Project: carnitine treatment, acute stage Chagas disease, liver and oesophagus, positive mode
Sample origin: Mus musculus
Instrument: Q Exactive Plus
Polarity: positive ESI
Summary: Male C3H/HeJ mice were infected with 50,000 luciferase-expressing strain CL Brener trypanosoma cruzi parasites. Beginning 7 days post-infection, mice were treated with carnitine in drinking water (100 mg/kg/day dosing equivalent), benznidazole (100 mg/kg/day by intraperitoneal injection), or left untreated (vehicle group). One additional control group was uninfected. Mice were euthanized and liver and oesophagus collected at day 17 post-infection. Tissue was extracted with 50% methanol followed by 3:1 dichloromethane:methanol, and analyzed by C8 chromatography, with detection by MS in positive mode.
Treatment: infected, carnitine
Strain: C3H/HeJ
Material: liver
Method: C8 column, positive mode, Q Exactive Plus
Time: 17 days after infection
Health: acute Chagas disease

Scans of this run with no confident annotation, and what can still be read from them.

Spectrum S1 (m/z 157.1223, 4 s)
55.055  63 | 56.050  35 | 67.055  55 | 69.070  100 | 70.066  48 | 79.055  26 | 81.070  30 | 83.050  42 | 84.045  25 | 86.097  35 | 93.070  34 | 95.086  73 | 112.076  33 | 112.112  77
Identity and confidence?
Fragments with one fitting formula: 112.112 C7H14N+, 95.086 C7H11+, 69.070 C5H9+. Formula: undetermined. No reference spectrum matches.

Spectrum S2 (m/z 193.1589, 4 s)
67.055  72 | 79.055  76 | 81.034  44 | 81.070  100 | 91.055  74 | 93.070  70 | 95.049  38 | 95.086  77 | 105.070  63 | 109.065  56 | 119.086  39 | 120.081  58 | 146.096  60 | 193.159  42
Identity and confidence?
Fragments with one fitting formula: 95.086 C7H11+, 81.070 C6H9+, 79.055 C6H7+. Formula: undetermined. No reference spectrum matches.

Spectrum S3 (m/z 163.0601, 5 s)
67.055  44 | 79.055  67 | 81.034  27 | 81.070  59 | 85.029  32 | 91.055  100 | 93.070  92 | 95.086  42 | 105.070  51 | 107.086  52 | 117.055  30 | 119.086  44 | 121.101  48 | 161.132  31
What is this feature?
Precursor loses CH2O2 to 117.055. Fragments with one fitting formula: 117.055 C5H9O3+, 93.070 C7H9+, 85.029 C4H5O2+. Formula: undetermined. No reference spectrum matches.
